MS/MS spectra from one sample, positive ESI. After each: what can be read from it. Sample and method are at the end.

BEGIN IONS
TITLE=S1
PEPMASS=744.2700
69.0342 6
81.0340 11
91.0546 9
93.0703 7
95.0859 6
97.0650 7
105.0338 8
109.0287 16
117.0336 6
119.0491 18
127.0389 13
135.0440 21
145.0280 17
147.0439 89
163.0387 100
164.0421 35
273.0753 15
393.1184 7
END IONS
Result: Small ions: 127.0389 C6H7O3+, 109.0287 C6H5O2+, 81.0340 C5H5O+. Collision energy 27.5.

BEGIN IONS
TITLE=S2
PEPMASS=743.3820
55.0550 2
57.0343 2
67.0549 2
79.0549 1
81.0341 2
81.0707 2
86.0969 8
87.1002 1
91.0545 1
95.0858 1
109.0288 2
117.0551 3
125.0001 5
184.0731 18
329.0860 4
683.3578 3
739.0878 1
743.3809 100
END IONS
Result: Small ions: 117.0551 C5H9O3+, 86.0969 C5H12N+, 67.0549 C5H7+. Collision energy 27.5.

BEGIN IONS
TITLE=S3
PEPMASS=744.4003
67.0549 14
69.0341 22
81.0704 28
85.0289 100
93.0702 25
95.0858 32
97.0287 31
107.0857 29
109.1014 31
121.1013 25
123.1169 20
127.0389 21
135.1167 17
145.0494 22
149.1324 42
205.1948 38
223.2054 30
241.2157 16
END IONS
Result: Candidate ion formulas, none certain: C33H62NO17+, score 0.71. If right, neutral C33H58O17, [M+NH4]+. If C33H62NO17+: assigned ions: 205.1948 C15H25+, 149.1324 C11H17+, 95.0858 C7H11+, 85.0289 C4H5O2+. Collision energy 27.5.

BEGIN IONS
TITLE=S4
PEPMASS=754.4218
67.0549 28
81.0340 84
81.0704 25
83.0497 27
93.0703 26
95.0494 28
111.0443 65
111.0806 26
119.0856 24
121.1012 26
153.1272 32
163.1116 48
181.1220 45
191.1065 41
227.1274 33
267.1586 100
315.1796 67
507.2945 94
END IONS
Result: Small ions: 153.1272 C10H17O+, 111.0443 C6H7O2+, 81.0340 C5H5O+. Collision energy 27.5.

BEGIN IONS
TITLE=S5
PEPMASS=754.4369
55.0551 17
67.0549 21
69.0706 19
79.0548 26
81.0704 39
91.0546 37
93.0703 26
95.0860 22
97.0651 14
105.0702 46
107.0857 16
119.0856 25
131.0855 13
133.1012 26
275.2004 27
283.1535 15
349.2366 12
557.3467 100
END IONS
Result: Main product ions: 557.3467 C33H49O7+, 105.0702 C8H9+, 91.0546 C7H7+, 81.0704 C6H9+. Ion C39H64NO13+, likely [M+NH4]+ of C39H60O13; structure open. (p = 0.81). Collision energy 27.5.

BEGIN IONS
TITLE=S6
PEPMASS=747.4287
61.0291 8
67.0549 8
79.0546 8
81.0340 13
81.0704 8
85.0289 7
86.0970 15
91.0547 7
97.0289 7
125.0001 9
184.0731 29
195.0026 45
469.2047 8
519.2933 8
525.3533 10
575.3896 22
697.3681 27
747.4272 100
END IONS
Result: Small ions: 86.0970 C5H12N+, 81.0340 C5H5O+, 79.0546 C6H7+. Collision energy 27.5.

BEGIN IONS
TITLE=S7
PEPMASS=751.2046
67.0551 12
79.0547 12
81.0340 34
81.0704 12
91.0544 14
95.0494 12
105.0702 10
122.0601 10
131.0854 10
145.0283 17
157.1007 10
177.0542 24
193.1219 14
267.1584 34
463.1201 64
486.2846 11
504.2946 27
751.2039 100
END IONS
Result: Small ions: 91.0544 C7H7+, 81.0704 C6H9+, 81.0340 C5H5O+. Collision energy 27.5.

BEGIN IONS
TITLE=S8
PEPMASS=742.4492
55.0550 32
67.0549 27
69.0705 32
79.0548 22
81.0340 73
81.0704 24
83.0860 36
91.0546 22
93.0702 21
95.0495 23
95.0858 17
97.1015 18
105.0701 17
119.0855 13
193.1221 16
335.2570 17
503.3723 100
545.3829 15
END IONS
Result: Small ions: 83.0860 C6H11+, 81.0340 C5H5O+, 69.0705 C5H9+. Collision energy 27.5.

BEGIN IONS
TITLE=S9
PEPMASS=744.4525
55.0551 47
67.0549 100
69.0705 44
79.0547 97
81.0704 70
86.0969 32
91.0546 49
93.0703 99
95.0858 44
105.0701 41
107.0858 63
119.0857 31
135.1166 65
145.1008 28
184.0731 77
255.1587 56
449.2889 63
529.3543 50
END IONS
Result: Candidate ion formulas, none certain: C38H66NO13+, score 0.60. If C38H66NO13+: main product ions: 93.0703 C7H9+, 81.0704 C6H9+, 79.0547 C6H7+, 67.0549 C5H7+. Collision energy 27.5.

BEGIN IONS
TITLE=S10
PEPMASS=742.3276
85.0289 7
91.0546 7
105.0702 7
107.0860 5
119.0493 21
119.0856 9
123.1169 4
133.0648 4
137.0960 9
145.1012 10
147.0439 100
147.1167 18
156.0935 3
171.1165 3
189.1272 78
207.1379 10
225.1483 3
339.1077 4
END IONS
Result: Fragments: 189.1272 C13H17O+, 147.0439 C9H7O2+. Best ion formula, uncertain: C35H52NO16+. (p = 0.59). Collision energy 27.5.

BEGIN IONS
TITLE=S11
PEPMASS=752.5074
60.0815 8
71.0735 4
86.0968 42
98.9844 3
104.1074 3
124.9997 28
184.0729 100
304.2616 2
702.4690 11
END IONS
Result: Candidate ion formulas, none certain: C38H75NO11P+, score 0.43. Small ions: 86.0968 C5H12N+, 60.0815 C3H10N+. Collision energy 27.5.

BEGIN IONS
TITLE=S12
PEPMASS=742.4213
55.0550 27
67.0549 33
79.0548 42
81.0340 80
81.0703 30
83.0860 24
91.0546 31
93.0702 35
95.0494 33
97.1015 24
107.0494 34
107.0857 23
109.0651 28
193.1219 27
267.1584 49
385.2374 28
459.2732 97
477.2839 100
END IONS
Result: Small ions: 93.0702 C7H9+, 81.0340 C5H5O+, 79.0548 C6H7+. Collision energy 27.5.

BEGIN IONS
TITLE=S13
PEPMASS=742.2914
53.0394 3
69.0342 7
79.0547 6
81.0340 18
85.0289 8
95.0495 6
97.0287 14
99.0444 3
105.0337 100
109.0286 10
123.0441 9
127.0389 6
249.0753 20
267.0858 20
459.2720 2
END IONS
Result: Assigned ions: 267.0858 C13H15O6+, 105.0337 C7H5O+. Best ion formula, uncertain: C34H48NO17+. (p = 0.59). Collision energy 27.5.

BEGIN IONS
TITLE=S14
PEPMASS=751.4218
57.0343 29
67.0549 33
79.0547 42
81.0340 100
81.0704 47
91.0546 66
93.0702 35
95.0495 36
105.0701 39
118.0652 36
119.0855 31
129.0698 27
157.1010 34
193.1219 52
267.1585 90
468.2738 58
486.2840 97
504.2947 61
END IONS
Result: Candidate ion formulas, none certain: C35H63N2O15+, score 0.11. Small ions: 91.0546 C7H7+, 81.0704 C6H9+, 81.0340 C5H5O+. Collision energy 27.5.

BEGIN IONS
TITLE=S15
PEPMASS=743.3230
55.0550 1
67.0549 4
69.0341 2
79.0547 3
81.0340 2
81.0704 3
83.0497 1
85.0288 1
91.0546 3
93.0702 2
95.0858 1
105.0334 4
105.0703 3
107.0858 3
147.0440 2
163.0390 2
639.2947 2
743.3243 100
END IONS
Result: Candidate ion formulas, none certain: C34H51N2O16+, score 0.14. Small ions: 81.0704 C6H9+, 79.0547 C6H7+, 67.0549 C5H7+. Collision energy 27.5.

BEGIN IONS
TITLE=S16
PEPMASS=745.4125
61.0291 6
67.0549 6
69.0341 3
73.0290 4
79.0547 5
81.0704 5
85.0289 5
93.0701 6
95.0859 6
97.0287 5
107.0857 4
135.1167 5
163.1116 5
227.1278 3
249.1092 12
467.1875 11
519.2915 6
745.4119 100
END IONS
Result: Main product ions: 467.1875 C21H32NaO10+, 249.1092 C12H18NaO4+, 95.0859 C7H11+. Ion C39H62NaO12+, likely [M+Na]+ of C39H62O12; structure open. (p = 0.78). Collision energy 27.5.

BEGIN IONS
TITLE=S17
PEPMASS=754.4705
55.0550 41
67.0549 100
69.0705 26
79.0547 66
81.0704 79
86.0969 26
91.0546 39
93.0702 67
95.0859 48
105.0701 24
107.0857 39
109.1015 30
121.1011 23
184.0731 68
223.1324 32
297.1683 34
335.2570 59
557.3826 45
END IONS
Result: Candidate ion formulas, none certain: C38H69NNaO12+, score 0.20. Small ions: 93.0702 C7H9+, 81.0704 C6H9+, 67.0549 C5H7+. Collision energy 27.5.

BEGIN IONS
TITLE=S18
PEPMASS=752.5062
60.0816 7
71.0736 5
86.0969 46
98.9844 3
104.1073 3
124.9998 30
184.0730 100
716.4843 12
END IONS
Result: Candidate ion formulas, none certain: C38H75NO11P+, score 0.36. Small ions: 86.0969 C5H12N+. Collision energy 27.5.

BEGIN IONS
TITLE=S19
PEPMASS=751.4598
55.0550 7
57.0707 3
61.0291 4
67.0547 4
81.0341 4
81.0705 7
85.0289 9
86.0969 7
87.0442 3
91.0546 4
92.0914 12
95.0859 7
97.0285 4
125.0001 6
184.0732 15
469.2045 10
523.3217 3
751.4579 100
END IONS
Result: Small ions: 95.0859 C7H11+, 86.0969 C5H12N+, 85.0289 C4H5O2+. Collision energy 27.5.

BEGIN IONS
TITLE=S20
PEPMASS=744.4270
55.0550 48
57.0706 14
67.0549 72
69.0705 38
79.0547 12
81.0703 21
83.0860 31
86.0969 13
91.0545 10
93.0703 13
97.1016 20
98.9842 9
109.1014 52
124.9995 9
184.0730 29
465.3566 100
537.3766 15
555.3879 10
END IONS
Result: Candidate ion formulas, none certain: C32H68NNaO14P+, score 0.09. Small ions: 109.1014 C8H13+, 69.0705 C5H9+, 67.0549 C5H7+. Collision energy 27.5.

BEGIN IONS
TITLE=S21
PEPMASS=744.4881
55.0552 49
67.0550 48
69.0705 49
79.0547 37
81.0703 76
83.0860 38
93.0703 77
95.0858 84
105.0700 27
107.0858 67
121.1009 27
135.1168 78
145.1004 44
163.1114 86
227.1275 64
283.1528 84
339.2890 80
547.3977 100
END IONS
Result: Fragments: 339.2890 C21H39O3+, 163.1114 C11H15O+, 135.1168 C10H15+, 95.0858 C7H11+. Ion C39H70NO12+, likely [M+NH4]+ of C39H66O12; structure open. (p = 0.92). Collision energy 27.5.

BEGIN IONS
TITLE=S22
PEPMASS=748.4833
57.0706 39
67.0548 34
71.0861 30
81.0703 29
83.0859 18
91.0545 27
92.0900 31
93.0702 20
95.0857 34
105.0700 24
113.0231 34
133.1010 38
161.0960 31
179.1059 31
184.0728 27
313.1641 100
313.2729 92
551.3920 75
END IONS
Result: Best ion formula, uncertain: C38H70NO13+. (p = 0.82). Collision energy 27.5.

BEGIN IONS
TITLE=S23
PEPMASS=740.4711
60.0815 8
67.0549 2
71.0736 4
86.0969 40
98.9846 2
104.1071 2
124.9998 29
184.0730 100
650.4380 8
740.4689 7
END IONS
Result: Candidate ion formulas, none certain: C36H71NO12P+, score 0.47; C41H67NNaO9+, score 0.20. Small ions: 86.0969 C5H12N+. Collision energy 27.5.

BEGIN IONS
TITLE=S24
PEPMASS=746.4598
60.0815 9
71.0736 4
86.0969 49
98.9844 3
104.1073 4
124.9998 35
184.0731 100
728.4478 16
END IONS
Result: Main product ions: 728.4478 C38H67NO10P+, 184.0731 C5H15NO4P+, 124.9998 C2H6O4P+, 86.0969 C5H12N+. Tentatively the lipid PC 30:4;O3 (C38H68NO11P, [M+H]+). (p = 0.56). Collision energy 27.5.

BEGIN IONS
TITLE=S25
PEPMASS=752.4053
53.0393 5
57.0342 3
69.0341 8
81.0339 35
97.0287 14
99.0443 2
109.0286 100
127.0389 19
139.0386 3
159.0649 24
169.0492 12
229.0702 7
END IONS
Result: Assigned ions: 159.0649 C7H11O4+, 109.0286 C6H5O2+, 81.0339 C5H5O+. Best ion formula, uncertain: C35H62NO16+. (p = 0.51). Collision energy 27.5.

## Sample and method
Species named by the depositors: Prunus persica
MS platform: Q Exactive
Title: Reference metabolome of Prunus persica, several tissues, redundant spectra removed
